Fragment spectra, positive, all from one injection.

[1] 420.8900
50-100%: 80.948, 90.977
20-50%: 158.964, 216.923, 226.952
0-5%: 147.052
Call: Reads as inorganic or metal-containing ion. RT 489 s.

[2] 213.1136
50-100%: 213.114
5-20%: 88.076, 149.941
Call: Tentative composition C12H13N4+. Another ion of the same compound would help confirm this. RT 495 s.

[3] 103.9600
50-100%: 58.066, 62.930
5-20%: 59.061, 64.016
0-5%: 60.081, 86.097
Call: No confident match or formula. RT 513 s.

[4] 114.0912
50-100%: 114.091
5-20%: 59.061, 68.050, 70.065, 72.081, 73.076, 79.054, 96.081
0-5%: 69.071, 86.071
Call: Likely formula C6H11NO ([M+H]+, ion C6H12NO+). RT 519 s.
Peak formulas, by exact mass: 114.091 C6H12NO+ (precursor) | 96.081 C6H10N+ (loss of H2O) | 79.054 C6H7+ (loss of H2O + NH3) | 72.081 C4H10N+ (loss of C2H2O) | 70.065 C4H8N+ (loss of C2H4O) | 69.071 C5H9+ (loss of CH3NO) | 68.050 C4H6N+ (loss of C2H6O)
Ranked candidates for C6H11NO [M+H]+: 24% Caprolactam, OC1=NCCCCC1 | 7% 3-iminohexan-2-one, CCCC(=N)C(C)=O | 4% 4-iminohexan-2-one, CCC(=N)CC(C)=O | 65% other

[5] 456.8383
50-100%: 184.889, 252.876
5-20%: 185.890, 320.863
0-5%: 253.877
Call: Reads as inorganic or metal-containing ion. RT 521 s.

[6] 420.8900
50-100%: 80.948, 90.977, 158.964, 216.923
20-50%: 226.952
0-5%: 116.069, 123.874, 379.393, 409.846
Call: Reads as inorganic or metal-containing ion. RT 523 s.

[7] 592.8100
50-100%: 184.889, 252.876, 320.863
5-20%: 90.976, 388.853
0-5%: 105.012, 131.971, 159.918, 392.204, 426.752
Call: Reads as inorganic or metal-containing ion. RT 524 s.

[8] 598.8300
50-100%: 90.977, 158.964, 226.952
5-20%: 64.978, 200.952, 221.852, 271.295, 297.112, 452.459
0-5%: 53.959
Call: Reads as inorganic or metal-containing ion. RT 527 s.

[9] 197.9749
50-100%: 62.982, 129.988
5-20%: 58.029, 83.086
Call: Reads as inorganic or metal-containing ion. RT 529 s.

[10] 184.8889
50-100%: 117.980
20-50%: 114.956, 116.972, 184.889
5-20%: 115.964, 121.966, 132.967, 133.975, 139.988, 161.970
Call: Reads as inorganic or metal-containing ion. RT 530 s.

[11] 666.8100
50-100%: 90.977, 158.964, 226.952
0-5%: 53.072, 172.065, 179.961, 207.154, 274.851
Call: Reads as inorganic or metal-containing ion. RT 538 s.

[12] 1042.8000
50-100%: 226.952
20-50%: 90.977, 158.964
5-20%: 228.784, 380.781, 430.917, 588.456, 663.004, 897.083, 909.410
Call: Likely salt cluster ion: C15H11O26F6Na14+. RT 543 s.

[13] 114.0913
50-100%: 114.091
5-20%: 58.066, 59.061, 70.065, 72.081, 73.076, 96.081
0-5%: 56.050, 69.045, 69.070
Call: Likely formula C6H11NO ([M+H]+, ion C6H12NO+). RT 549 s.
Peak formulas, by exact mass: 114.091 C6H12NO+ (precursor) | 96.081 C6H10N+ (loss of H2O) | 72.081 C4H10N+ (loss of C2H2O) | 70.065 C4H8N+ (loss of C2H4O) | 69.070 C5H9+ (loss of CH3NO) | 58.066 C3H8N+ (loss of C3H4O) | 56.050 C3H6N+ (loss of C3H6O)
Ranked candidates for C6H11NO [M+H]+: 46% Caprolactam, OC1=NCCCCC1 | 6% 3-iminohexan-2-one, CCCC(=N)C(C)=O | 48% other

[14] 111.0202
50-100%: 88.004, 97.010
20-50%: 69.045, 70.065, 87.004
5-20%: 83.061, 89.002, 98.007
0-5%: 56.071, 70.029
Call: Not annotated. RT 549 s.

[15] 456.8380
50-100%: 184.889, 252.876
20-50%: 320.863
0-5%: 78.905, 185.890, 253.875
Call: Reads as inorganic or metal-containing ion. RT 551 s.

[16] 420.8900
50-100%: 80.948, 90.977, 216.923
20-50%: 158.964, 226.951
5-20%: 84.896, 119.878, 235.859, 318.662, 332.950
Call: Reads as inorganic or metal-containing ion. RT 555 s.

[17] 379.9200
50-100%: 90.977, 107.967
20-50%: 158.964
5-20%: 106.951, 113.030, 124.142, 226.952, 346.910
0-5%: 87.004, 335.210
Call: Reads as inorganic or metal-containing ion. RT 561 s.

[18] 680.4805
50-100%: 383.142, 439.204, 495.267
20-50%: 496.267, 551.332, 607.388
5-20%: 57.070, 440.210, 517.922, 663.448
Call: [M+NH4]+ of C42H63O4P, probably Tris(2,4-di-tert-butylphenyl)phosphate, CC(C)(C)c1ccc(OP(=O)(Oc2ccc(C(C)(C)C)cc2C(C)(C)C)Oc2ccc(C(C)(C)C)cc2C(C)(C)C)c(C(C)(C)C)c1. RT 607 s.
Peak formulas, by exact mass: 495.267 C30H40O4P+ | 439.204 C26H32O4P+ | 383.142 C22H24O4P+ | 57.070 C4H9+
Ranked candidates for C42H63O4P [M+NH4]+: 84% Tris(2,4-di-tert-butylphenyl)phosphate, CC(C)(C)c1ccc(OP(=O)(Oc2ccc(C(C)(C)C)cc2C(C)(C)C)Oc2ccc(C(C)(C)C)cc2C(C)(C)C)c(C(C)(C)C)c1 | 16% other

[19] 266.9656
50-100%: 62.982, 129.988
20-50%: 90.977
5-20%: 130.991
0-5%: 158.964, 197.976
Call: Reads as inorganic or metal-containing ion. RT 620 s.

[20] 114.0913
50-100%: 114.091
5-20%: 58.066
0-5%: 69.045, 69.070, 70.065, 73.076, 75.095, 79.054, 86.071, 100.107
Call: Likely formula C6H11NO ([M+H]+, ion C6H12NO+). RT 626 s.
Peak formulas, by exact mass: 114.091 C6H12NO+ (precursor) | 79.054 C6H7+ (loss of H2O + NH3) | 70.065 C4H8N+ (loss of C2H4O) | 69.070 C5H9+ (loss of CH3NO) | 58.066 C3H8N+ (loss of C3H4O)

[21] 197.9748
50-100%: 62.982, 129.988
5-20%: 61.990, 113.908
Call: Reads as inorganic or metal-containing ion. RT 653 s.

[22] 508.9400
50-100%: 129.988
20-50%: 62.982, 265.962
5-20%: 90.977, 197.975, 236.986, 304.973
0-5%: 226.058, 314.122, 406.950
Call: Reads as inorganic or metal-containing ion. RT 663 s.

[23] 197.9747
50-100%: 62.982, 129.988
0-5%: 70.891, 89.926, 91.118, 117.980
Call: Reads as inorganic or metal-containing ion. RT 684 s.

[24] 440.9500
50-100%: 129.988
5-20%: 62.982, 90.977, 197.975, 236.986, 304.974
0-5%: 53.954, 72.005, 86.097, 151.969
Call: Reads as inorganic or metal-containing ion. RT 696 s.

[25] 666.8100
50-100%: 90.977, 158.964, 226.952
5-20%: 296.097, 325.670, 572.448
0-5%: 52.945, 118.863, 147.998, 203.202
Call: Reads as inorganic or metal-containing ion. RT 702 s.

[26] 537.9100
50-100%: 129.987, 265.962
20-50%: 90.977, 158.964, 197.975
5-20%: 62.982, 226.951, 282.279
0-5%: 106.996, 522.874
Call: Reads as inorganic or metal-containing ion. RT 703 s.

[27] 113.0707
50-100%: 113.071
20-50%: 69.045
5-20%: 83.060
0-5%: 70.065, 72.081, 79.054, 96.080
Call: Tentatively OCCn1ccnc1 (C5H8N2O, [M+H]+). RT 703 s.
Peak formulas, by exact mass: 113.071 C5H9N2O+ (precursor) | 83.060 C4H7N2+ (loss of CH2O) | 69.045 C3H5N2+ (loss of C2H4O)
Ranked candidates for C5H8N2O [M+H]+: 58% OCCn1ccnc1 | 42% other

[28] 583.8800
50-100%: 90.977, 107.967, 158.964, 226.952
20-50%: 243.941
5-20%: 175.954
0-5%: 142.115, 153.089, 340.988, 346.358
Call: Reads as inorganic or metal-containing ion. RT 704 s.

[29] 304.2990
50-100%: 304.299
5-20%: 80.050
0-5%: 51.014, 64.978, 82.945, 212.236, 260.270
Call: [M]+ of C21H38N; a weak lead is Cetylpyridinium, CCCCCCCCCCCCCCCC[n+]1ccccc1 or something close to it. RT 705 s.

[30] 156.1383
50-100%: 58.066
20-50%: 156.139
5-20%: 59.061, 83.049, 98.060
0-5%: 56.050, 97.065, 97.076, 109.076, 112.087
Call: [M+H]+ of C9H17NO, probably Triacetonamine, CC1(C)CC(=O)CC(C)(C)N1. RT 708 s.
Peak formulas, by exact mass: 156.139 C9H18NO+ (precursor) | 98.060 C5H8NO+ (loss of C4H10) | 83.049 C5H7O+ (loss of C4H11N) | 58.066 C3H8N+ (loss of C6H10O)
Ranked candidates for C9H17NO [M+H]+: 83% Triacetonamine, CC1(C)CC(=O)CC(C)(C)N1 | 17% other

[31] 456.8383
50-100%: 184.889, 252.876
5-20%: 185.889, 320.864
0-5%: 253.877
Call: Reads as inorganic or metal-containing ion. RT 710 s.

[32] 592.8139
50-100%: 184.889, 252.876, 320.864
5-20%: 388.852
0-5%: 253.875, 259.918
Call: Reads as inorganic or metal-containing ion. RT 710 s.

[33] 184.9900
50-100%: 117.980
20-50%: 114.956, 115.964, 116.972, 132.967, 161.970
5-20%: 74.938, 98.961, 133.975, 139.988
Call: Reads as inorganic or metal-containing ion. RT 714 s.

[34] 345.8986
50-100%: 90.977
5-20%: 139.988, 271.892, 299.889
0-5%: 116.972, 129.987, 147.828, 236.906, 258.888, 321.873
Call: Reads as inorganic or metal-containing ion. RT 715 s.

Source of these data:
Instrument: Q Exactive
Method: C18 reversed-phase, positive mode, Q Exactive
Run type: blank
Data set: SEED - Hyperbaric
